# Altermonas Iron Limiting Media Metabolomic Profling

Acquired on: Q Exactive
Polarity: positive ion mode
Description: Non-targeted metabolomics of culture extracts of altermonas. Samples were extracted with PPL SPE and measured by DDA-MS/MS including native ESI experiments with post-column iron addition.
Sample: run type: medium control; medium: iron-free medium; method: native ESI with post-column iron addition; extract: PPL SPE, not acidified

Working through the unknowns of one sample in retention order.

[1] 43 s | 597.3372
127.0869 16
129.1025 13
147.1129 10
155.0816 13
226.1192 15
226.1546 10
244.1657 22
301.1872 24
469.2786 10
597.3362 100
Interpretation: Low-mass fragments fit 155.0816 C7H11N2O2+, 147.1129 C6H15N2O2+, 129.1025 C6H13N2O+, 127.0869 C6H11N2O+. Ranked ion formulas (unconfirmed): C26H45N8O8+ (score 0.09, explains 100%).

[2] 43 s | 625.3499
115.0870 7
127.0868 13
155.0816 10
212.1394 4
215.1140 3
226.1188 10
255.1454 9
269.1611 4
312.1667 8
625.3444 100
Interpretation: Low-mass fragments fit 155.0816 C7H11N2O2+, 127.0868 C6H11N2O+, 115.0870 C5H11N2O+.

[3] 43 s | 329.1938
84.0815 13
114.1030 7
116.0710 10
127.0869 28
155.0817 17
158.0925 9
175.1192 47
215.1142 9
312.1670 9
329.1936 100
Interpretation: Likely H-Gly-Pro-Arg-OH, NCC(=O)N1CCCC1C(=O)NC(CCCN=C(N)N)C(=O)O or a close isomer (C13H24N6O4, [M+H]+). Likely class: Polypeptides.
Peak assignments: 84.0815 = C5H10N+; 114.1030 = C5H12N3+; 116.0710 = C5H10NO2+; 127.0869 = C6H11N2O+; 155.0817 = C7H11N2O2+; 158.0925 = C6H12N3O2+; 175.1192 = C6H15N4O2+; 215.1142 = C8H15N4O3+; 312.1670 = C13H22N5O4+ (NH3 lost); 329.1936 = C13H25N6O4+ (precursor)
Ranked candidates for C13H24N6O4 [M+H]+: H-Gly-Pro-Arg-OH, NCC(=O)N1CCCC1C(=O)NC(CCCN=C(N)N)C(=O)O, p=72%; not listed, p=28%

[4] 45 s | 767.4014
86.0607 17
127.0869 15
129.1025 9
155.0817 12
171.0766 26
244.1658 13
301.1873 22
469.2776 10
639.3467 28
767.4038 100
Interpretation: Ion formula probably C33H55N10O11+.
Peak assignments: 86.0607 = C4H8NO+; 127.0869 = C6H11N2O+; 129.1025 = C6H13N2O+; 155.0817 = C7H11N2O2+; 171.0766 = C7H11N2O3+; 244.1658 = C11H22N3O3+; 301.1873 = C13H25N4O4+; 767.4038 = C33H55N10O11+ (precursor)

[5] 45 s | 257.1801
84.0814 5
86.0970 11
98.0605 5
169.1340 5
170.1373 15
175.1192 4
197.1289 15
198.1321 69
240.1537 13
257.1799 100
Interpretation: Precursor loses NH3 to 240.1537. Low-mass fragments fit 86.0970 C5H12N+, 84.0814 C5H10N+. Ranked ion formulas (unconfirmed): C12H25N4S+ (score 0.24, explains 43%).

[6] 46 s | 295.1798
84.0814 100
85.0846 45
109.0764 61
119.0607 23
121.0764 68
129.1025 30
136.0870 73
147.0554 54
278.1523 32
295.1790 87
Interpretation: Precursor loses NH3 to 278.1523. Low-mass fragments fit 129.1025 C6H13N2O+, 121.0764 C7H9N2+, 119.0607 C7H7N2+, 109.0764 C6H9N2+, 84.0814 C5H10N+.

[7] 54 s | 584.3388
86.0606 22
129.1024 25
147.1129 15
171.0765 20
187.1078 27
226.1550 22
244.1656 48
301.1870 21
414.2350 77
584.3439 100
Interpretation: Low-mass fragments fit 171.0765 C7H11N2O3+, 147.1129 C6H15N2O2+, 129.1024 C6H13N2O+, 86.0606 C4H8NO+.

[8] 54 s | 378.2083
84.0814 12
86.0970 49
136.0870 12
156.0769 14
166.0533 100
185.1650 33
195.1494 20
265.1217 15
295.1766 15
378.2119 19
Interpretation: Ion C16H32N3O5S+, likely [M+H]+ of C16H31N3O5S; structure open. Likely class: Polypeptides.
Peak assignments: 84.0814 = C5H10N+; 86.0970 = C5H12N+; 136.0870 = C7H10N3+; 156.0769 = C6H10N3O2+; 166.0533 = C5H12NO3S+; 185.1650 = C10H21N2O+; 195.1494 = C11H19N2O+; 265.1217 = C10H21N2O4S+
Ranked candidates for C16H31N3O5S [M+H]+: CC(C)CC(N)C(=O)NC(C(=O)NC(CCS(C)=O)C(=O)O)C(C)C (in silico), p=12%; CCC(C)C(N)C(=O)NC(C(=O)NC(CCS(C)=O)C(=O)O)C(C)C (in silico), p=7%; not listed, p=81%

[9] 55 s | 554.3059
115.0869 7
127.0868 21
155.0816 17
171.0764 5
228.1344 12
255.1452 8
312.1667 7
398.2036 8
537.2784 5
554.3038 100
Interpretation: Ion formula probably C23H40N9O7+.
Peak assignments: 115.0869 = C5H11N2O+; 127.0868 = C6H11N2O+; 155.0816 = C7H11N2O2+; 171.0764 = C7H11N2O3+; 228.1344 = C10H18N3O3+; 312.1667 = C13H22N5O4+; 398.2036 = C17H28N5O6+; 537.2784 = C23H37N8O7+ (NH3 lost); 554.3038 = C23H40N9O7+ (precursor)
Ranked candidates for C23H39N9O7 [M+H]+: CC(NC(=O)C1CCCN1C(=O)CN)C(=O)NCC(=O)N1CCCC1C(=O)NC(CCCN=C(N)N)C(=O)O, p=21%; not listed, p=79%

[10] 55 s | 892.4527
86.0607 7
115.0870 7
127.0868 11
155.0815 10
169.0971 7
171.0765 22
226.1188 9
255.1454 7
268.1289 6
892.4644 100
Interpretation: Low-mass fragments fit 171.0765 C7H11N2O3+, 127.0868 C6H11N2O+, 115.0870 C5H11N2O+, 86.0607 C4H8NO+.

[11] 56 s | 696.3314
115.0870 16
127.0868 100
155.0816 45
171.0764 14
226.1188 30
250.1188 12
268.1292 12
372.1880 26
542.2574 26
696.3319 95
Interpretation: Ion C29H46N9O11+, likely [M+H]+ of C29H45N9O11; structure open.
Peak assignments: 115.0870 = C5H11N2O+; 127.0868 = C6H11N2O+; 155.0816 = C7H11N2O2+; 171.0764 = C7H11N2O3+; 226.1188 = C10H16N3O3+; 250.1188 = C12H16N3O3+; 268.1292 = C12H18N3O4+; 542.2574 = C22H36N7O9+; 696.3319 = C29H46N9O11+ (precursor)
Ranked candidates for C29H45N9O11 [M+H]+: CC(NC(=O)CNC(=O)C(CCC(N)=O)NC(=O)C1CCCN1C(=O)CNC(=O)C1CC(O)CN1C(=O)C1CCCN1C(=O)CN)C(=O)O (in silico), p=21%; not listed, p=79%

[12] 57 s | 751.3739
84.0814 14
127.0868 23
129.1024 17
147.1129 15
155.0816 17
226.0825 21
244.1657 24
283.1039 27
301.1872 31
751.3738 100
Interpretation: Ion C32H51N10O11+, likely [M+H]+ of C32H50N10O11; structure open.
Peak assignments: 84.0814 = C5H10N+; 127.0868 = C6H11N2O+; 129.1024 = C6H13N2O+; 147.1129 = C6H15N2O2+; 155.0816 = C7H11N2O2+; 226.0825 = C9H12N3O4+; 244.1657 = C11H22N3O3+; 301.1872 = C13H25N4O4+; 751.3738 = C32H51N10O11+ (precursor)

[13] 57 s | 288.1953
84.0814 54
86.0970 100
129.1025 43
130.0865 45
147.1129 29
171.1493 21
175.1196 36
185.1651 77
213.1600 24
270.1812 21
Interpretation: Low-mass fragments fit 130.0865 C6H12NO2+, 86.0970 C5H12N+, 84.0814 C5H10N+.

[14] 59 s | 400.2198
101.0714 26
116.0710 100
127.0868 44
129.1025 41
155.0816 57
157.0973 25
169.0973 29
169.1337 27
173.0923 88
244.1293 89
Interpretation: Ion C17H30N5O6+, likely [M+H]+ of C17H29N5O6; structure open.
Peak assignments: 101.0714 = C4H9N2O+; 116.0710 = C5H10NO2+; 127.0868 = C6H11N2O+; 129.1025 = C6H13N2O+; 155.0816 = C7H11N2O2+; 157.0973 = C7H13N2O2+; 169.0973 = C8H13N2O2+; 169.1337 = C9H17N2O+; 173.0923 = C7H13N2O3+; 244.1293 = C10H18N3O4+

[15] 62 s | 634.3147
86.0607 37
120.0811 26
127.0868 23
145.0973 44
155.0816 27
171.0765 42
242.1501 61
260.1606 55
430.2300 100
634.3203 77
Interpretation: Low-mass fragments fit 171.0765 C7H11N2O3+, 155.0816 C7H11N2O2+, 145.0973 C6H13N2O2+, 127.0868 C6H11N2O+, 120.0811 C8H10N+, 86.0607 C4H8NO+. Ranked ion formulas (unconfirmed): C23H48N5O15+ (score 0.28, explains 100%).

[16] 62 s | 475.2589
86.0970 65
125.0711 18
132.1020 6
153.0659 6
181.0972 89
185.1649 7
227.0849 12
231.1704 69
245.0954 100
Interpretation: Low-mass fragments fit 132.1020 C6H14NO2+, 125.0711 C6H9N2O+, 86.0970 C5H12N+. Ranked ion formulas (unconfirmed): C29H35N2O4+ (score 0.22, explains 100%).

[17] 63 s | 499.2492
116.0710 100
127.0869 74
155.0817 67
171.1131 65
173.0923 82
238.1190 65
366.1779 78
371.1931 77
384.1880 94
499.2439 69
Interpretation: Low-mass fragments fit 173.0923 C7H13N2O3+, 171.1131 C8H15N2O2+, 155.0817 C7H11N2O2+, 127.0869 C6H11N2O+, 116.0710 C5H10NO2+. Ranked ion formulas (unconfirmed): C25H35N6O3S+ (score 0.12, explains 100%).

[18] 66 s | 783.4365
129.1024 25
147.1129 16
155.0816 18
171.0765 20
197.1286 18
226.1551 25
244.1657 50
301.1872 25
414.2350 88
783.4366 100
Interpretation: Ion formula probably C34H59N10O11+.
Peak assignments: 129.1024 = C6H13N2O+; 147.1129 = C6H15N2O2+; 155.0816 = C7H11N2O2+; 171.0765 = C7H11N2O3+; 197.1286 = C10H17N2O2+; 226.1551 = C11H20N3O2+; 244.1657 = C11H22N3O3+; 301.1872 = C13H25N4O4+; 783.4366 = C34H59N10O11+ (precursor)

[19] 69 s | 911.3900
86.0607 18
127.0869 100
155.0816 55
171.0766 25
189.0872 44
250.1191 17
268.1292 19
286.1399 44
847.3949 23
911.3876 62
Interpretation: Low-mass fragments fit 171.0766 C7H11N2O3+, 155.0816 C7H11N2O2+, 127.0869 C6H11N2O+, 86.0607 C4H8NO+.

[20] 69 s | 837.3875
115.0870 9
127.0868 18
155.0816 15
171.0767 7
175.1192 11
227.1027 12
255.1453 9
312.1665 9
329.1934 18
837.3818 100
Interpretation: Low-mass fragments fit 171.0767 C7H11N2O3+, 155.0816 C7H11N2O2+, 127.0868 C6H11N2O+, 115.0870 C5H11N2O+.

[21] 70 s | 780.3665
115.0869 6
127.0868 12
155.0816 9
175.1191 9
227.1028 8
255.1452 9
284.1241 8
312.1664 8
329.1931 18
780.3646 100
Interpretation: Low-mass fragments fit 155.0816 C7H11N2O2+, 127.0868 C6H11N2O+, 115.0869 C5H11N2O+.

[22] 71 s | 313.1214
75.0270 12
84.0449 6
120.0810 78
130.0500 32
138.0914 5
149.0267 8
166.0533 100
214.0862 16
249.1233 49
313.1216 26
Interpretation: [M+H]+ of C14H20N2O4S; a weak lead is CS(=O)CCC(NC(=O)C(N)Cc1ccccc1)C(=O)O or something close to it. Likely class: Carboxylic acids and derivatives.
Peak assignments: 75.0270 = C3H7S+; 84.0449 = C4H6NO+; 120.0810 = C8H10N+; 130.0500 = C5H8NO3+; 138.0914 = C8H12NO+; 149.0267 = C5H9O3S+; 166.0533 = C5H12NO3S+; 214.0862 = C13H12NO2+ (CH9NO2S lost); 249.1233 = C13H17N2O3+ (CH4OS lost); 313.1216 = C14H21N2O4S+ (precursor)
Ranked candidates for C14H20N2O4S [M+H]+: CS(=O)CCC(NC(=O)C(N)Cc1ccccc1)C(=O)O, p=68%; not listed, p=32%

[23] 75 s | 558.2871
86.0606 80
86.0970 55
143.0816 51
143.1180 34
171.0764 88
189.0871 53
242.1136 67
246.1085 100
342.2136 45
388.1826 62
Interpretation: Ion formula probably C23H40N7O9+. This scan alone may not settle the call.
Peak assignments: 86.0606 = C4H8NO+; 86.0970 = C5H12N+; 143.0816 = C6H11N2O2+; 143.1180 = C7H15N2O+; 171.0764 = C7H11N2O3+; 189.0871 = C7H13N2O4+; 242.1136 = C10H16N3O4+; 246.1085 = C9H16N3O5+; 388.1826 = C15H26N5O7+

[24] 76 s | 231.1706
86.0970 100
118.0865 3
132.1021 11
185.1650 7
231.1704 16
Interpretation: [M+H]+ of C11H22N2O3; a weak lead is H-Ile-Val-OH, CCC(C)C(N)C(=O)NC(C(=O)O)C(C)C or something close to it. Likely class: Carboxylic acids and derivatives.
Peak assignments: 86.0970 = C5H12N+; 132.1021 = C6H14NO2+ (C5H9NO lost); 185.1650 = C10H21N2O+ (CH2O2 lost); 231.1704 = C11H23N2O3+ (precursor)
Ranked candidates for C11H22N2O3 [M+H]+: H-Ile-Val-OH, CCC(C)C(N)C(=O)NC(C(=O)O)C(C)C, p=26%; Leucylvaline, CC(C)CC(N)C(=O)NC(C(=O)O)C(C)C, p=6%; not listed, p=68%

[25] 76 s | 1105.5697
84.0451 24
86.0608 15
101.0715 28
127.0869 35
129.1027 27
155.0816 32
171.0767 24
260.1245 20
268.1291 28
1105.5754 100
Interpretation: Low-mass fragments fit 171.0767 C7H11N2O3+, 155.0816 C7H11N2O2+, 129.1027 C6H13N2O+, 127.0869 C6H11N2O+, 101.0715 C4H9N2O+, 86.0608 C4H8NO+, 84.0451 C4H6NO+.

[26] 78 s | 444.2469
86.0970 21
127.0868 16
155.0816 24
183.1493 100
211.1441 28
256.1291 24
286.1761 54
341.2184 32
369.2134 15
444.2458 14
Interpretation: Ion formula probably C19H34N5O7+. Another ion of the same compound would help confirm this.
Peak assignments: 86.0970 = C5H12N+; 127.0868 = C6H11N2O+; 155.0816 = C7H11N2O2+; 183.1493 = C10H19N2O+; 211.1441 = C11H19N2O2+; 256.1291 = C11H18N3O4+; 286.1761 = C13H24N3O4+; 341.2184 = C16H29N4O4+; 369.2134 = C17H29N4O5+ (C2H5NO2 lost)

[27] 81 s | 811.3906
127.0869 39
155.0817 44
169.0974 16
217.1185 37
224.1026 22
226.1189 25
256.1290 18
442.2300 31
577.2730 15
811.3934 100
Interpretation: Ion C34H55N10O13+, likely [M+H]+ of C34H54N10O13; structure open.
Peak assignments: 127.0869 = C6H11N2O+; 155.0817 = C7H11N2O2+; 169.0974 = C8H13N2O2+; 217.1185 = C9H17N2O4+; 224.1026 = C10H14N3O3+; 226.1189 = C10H16N3O3+; 256.1290 = C11H18N3O4+; 811.3934 = C34H55N10O13+ (precursor)
Ranked candidates for C34H54N10O13 [M+H]+: CC(N)C(=O)NCC(=O)N1CCCC1C(=O)NC(CO)C(=O)NCC(=O)N1CCCC1C(=O)NC(C)C(=O)NCC(=O)N1CCCC1C(=O)NC(C(=O)O)C(C)O (in silico), p=13%; not listed, p=87%

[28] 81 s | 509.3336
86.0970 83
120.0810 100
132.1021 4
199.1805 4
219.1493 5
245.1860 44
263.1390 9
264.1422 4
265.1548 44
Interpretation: [M+NH4]+ of C26H41N3O6; a weak lead is CCCCC(NC(=O)C(CC(C)C)NC(=O)C(Cc1ccccc1)NC(=O)OC(C)(C)C)C(=O)O or something close to it.
Peak assignments: 86.0970 = C5H12N+; 120.0810 = C8H10N+; 219.1493 = C13H19N2O+; 245.1860 = C12H25N2O3+; 263.1390 = C14H19N2O3+; 265.1548 = C14H21N2O3+

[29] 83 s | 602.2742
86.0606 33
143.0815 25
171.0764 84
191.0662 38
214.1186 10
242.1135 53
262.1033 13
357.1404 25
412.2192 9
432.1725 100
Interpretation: Low-mass fragments fit 171.0764 C7H11N2O3+, 143.0815 C6H11N2O2+, 86.0606 C4H8NO+.

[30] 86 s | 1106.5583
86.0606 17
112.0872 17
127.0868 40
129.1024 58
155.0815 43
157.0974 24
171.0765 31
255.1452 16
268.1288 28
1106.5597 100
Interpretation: Low-mass fragments fit 171.0765 C7H11N2O3+, 157.0974 C7H13N2O2+, 129.1024 C6H13N2O+, 127.0868 C6H11N2O+, 112.0872 C5H10N3+, 86.0606 C4H8NO+.

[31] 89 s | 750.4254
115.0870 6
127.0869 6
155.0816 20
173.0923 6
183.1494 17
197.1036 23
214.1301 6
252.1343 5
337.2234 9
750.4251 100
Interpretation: Ion C33H56N11O9+, likely [M+H]+ of C33H55N11O9; structure open. Likely class: Polypeptides.
Peak assignments: 115.0870 = C5H11N2O+; 127.0869 = C6H11N2O+; 155.0816 = C7H11N2O2+; 173.0923 = C7H13N2O3+; 183.1494 = C10H19N2O+; 197.1036 = C8H13N4O2+; 214.1301 = C8H16N5O2+; 252.1343 = C12H18N3O3+; 750.4251 = C33H56N11O9+ (precursor)

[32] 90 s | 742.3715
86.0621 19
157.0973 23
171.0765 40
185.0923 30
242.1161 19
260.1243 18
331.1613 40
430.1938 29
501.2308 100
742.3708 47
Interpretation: Low-mass fragments fit 171.0765 C7H11N2O3+, 157.0973 C7H13N2O2+.

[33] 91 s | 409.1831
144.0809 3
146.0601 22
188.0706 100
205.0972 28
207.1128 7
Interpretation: Ion formula probably C19H30NaO8+. This spectrum alone may not be enough to confirm it. Much of the strong signal is not assigned to this ion.

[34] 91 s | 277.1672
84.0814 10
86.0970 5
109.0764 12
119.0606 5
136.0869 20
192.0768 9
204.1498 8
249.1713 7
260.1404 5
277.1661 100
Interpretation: Precursor loses NH3 to 260.1404, CO to 249.1713. Ranked ion formulas (unconfirmed): C14H21N4O2+ (score 0.82, explains 97%). Top candidate: [M+H]+ of C14H20N4O2. Under C14H21N4O2+: main product ions: 260.1404 C14H18N3O2+, 249.1713 C13H21N4O+, 204.1498 C12H18N3+, 192.0768 C9H10N3O2+, 136.0869 C7H10N3+, 119.0606 C7H7N2+, 109.0764 C6H9N2+, 86.0970 C5H12N+, 84.0814 C5H10N+.
